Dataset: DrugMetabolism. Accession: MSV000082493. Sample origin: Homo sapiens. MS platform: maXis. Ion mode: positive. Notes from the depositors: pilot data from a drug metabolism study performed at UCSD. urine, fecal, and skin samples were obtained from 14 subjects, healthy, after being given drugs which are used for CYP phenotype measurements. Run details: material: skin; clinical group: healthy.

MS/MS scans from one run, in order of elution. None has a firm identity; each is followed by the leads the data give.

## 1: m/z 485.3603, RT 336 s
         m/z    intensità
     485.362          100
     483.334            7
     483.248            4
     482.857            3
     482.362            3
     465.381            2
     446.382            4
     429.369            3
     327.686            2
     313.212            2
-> Tentative composition C29H50NaO4+. This ion alone may not settle the call.

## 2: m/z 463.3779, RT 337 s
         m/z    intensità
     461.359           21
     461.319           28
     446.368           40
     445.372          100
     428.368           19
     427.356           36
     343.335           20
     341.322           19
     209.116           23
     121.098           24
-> Tentative composition C29H51O4+. A better scan would help confirm this.

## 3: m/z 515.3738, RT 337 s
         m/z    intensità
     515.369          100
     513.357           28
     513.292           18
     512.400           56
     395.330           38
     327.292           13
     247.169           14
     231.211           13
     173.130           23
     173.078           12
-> Tentative composition C32H51O5+.

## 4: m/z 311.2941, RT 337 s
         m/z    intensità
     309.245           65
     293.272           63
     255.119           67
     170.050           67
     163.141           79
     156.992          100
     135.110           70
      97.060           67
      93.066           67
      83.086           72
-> Tentative composition C20H39O2+. A better scan would help confirm this. Some main peaks are unassigned, so the spectrum may be mixed.

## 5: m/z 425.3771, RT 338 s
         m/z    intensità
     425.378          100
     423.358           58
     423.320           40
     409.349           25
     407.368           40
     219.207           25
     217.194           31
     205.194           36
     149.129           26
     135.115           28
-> Composition C30H49O+; not identified further.

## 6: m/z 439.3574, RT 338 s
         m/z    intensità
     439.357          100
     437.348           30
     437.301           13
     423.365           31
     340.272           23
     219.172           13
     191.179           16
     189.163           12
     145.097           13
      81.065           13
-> Tentative composition C30H47O2+.

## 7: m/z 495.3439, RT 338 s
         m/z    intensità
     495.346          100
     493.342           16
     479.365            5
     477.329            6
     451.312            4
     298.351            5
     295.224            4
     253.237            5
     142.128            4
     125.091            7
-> Tentative composition C30H48NaO4+. This ion alone may not settle the call.

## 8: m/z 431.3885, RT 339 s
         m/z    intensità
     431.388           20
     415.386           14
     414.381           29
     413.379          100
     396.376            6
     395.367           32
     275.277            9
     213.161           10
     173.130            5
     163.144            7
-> Tentative composition C29H51O2+. (p = 0.84).
Peak assignments: 173.130 C13H17+; 213.161 C16H21+; 395.367 C29H47+ (loss of 2 H2O); 413.379 C29H49O+ (loss of H2O); 431.388 C29H51O2+ (precursor)

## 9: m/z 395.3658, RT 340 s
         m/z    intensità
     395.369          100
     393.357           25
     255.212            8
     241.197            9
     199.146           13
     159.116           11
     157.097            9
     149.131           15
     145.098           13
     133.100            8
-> Tentative composition C29H47+. A better scan would help confirm this.

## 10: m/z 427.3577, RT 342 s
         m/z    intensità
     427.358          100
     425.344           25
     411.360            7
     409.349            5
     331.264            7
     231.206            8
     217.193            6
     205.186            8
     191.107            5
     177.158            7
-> Tentative composition C29H47O2+.

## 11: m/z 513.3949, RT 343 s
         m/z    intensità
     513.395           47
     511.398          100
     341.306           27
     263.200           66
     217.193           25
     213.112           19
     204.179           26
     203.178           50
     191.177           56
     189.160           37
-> Tentative composition C33H53O4+. (p = 0.84).
Peak assignments: 191.177 C14H23+; 203.178 C15H23+; 213.112 C11H17O4+; 217.193 C16H25+; 263.200 C17H27O2+; 341.306 C21H41O3+; 513.395 C33H53O4+ (precursor)

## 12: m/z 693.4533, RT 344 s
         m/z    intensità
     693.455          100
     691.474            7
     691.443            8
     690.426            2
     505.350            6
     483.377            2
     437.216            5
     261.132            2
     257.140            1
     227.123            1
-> Composition C37H66NaO10+; not identified further. Likely class: Glycerolipids. This ion alone may not settle the call. (p = 0.93).
Peak assignments: 227.123 C10H20NaO4+; 257.140 C13H21O5+; 437.216 C21H34NaO8+; 483.377 C30H52NaO3+; 693.455 C37H66NaO10+ (precursor)

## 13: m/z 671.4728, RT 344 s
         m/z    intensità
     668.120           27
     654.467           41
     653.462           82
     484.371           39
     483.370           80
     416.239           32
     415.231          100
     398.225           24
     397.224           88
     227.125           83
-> Tentative composition C37H67O10+.
Peak assignments: 227.125 C12H19O4+; 397.224 C21H33O7+; 415.231 C21H35O8+; 483.370 C28H51O6+; 653.462 C37H65O9+ (loss of H2O)

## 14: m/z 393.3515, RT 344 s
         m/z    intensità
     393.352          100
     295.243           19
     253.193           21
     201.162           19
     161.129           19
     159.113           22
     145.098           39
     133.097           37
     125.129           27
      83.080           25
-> Composition C29H45+; not identified further. A better scan would help confirm this. Some main peaks are unassigned, so the spectrum may be mixed.

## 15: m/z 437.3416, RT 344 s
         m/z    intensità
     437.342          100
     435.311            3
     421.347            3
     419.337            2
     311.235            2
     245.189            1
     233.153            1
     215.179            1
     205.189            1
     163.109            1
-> Tentative composition C30H45O2+.

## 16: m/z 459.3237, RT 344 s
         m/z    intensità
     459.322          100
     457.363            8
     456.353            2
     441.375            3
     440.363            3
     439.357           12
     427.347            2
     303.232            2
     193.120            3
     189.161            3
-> Tentative composition C30H44NaO2+. This ion alone may not settle the call.

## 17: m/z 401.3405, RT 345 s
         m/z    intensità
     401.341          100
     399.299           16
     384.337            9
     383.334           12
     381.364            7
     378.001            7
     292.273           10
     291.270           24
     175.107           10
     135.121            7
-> Tentative composition C27H45O2+.

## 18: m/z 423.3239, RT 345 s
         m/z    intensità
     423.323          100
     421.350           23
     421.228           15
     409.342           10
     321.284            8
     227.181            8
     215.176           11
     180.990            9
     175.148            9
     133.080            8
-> Not annotated.

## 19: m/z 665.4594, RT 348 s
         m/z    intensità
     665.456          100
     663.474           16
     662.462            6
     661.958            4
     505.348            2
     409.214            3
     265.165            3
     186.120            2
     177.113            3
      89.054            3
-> Composition C36H66NaO9+; not identified further. This ion alone may not settle the call.

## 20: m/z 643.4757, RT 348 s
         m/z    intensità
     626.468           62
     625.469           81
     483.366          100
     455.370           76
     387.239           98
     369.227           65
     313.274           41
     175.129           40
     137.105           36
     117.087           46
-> Tentative composition C36H67O9+.
Peak assignments: 313.274 C19H37O3+; 369.227 C20H33O6+; 387.239 C20H35O7+; 455.370 C27H51O5+; 483.366 C28H51O6+; 625.469 C36H65O8+ (loss of H2O)

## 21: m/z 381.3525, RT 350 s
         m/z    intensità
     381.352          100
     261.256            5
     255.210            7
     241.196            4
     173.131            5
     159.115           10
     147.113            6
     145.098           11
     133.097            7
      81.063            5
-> Composition C28H45+; not identified further.

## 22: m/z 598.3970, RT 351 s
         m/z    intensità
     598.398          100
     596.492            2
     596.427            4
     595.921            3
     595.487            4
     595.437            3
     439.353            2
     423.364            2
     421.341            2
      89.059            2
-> Fragments with one fitting formula: 89.059 C4H9O2+.

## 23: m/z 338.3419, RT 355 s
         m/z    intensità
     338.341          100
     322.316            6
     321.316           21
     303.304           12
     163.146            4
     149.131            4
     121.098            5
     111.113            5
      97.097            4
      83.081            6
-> Composition C22H44NO+; not identified further. A better scan would help confirm this.

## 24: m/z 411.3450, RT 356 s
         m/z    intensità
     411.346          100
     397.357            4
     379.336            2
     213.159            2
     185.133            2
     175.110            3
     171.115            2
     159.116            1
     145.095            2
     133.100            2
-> Tentative composition C23H48NaO4+. This ion alone may not settle the call.

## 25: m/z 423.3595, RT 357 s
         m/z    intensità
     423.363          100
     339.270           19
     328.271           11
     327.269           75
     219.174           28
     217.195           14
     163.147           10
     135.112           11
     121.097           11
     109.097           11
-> Ion C30H47O+, likely [M+H]+ of C30H46O; structure open. (p = 0.83).
Peak assignments: 163.147 C12H19+; 217.195 C16H25+; 219.174 C15H23O+; 327.269 C23H35O+ (loss of C7H12); 339.270 C24H35O+ (loss of C6H12); 423.363 C30H47O+ (precursor)

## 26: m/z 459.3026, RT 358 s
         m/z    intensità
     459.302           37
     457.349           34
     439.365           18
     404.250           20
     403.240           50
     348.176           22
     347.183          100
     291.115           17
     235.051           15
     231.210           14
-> Composition C28H44O3P+; not identified further. A better scan would help confirm this. Some main peaks are unassigned, so the spectrum may be mixed.

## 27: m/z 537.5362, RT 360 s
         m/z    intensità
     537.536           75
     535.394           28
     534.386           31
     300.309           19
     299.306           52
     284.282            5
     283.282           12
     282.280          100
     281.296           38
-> Tentative composition C34H69N2O2+. Likely class: Fatty Acyls. (p = 0.60).
Peak assignments: 281.296 C18H37N2+; 282.280 C18H36NO+; 299.306 C18H39N2O+; 537.536 C34H69N2O2+ (precursor)
Possible structures for C34H68N2O2 [M+H]+ (probability): N-[2-(hexadecanoylamino)ethyl]hexadecanamide, CCCCCCCCCCCCCCCC(=O)NCCNC(=O)CCCCCCCCCCCCCCC, p=29%; 2-hexyl-N-[2-(2-hexyldecanoylamino)ethyl]decanamide, CCCCCCCCC(CCCCCC)C(=O)NCCNC(=O)C(CCCCCC)CCCCCCCC, p=3%; something else, p=68%

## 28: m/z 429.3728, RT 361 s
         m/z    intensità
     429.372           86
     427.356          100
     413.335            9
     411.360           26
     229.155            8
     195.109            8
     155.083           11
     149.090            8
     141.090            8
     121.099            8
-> Tentative composition C29H49O2+.

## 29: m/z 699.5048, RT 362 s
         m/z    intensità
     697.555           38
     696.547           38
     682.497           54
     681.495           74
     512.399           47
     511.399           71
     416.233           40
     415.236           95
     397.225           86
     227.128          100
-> Formula candidates: C40H67N4O6+ (73% of fragment height). Neutral losses: H2O to 681.495.

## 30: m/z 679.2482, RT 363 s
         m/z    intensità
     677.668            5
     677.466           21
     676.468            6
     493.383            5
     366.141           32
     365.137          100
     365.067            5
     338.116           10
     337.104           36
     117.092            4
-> Formula candidates: C29H43O18+ (58% of fragment height).
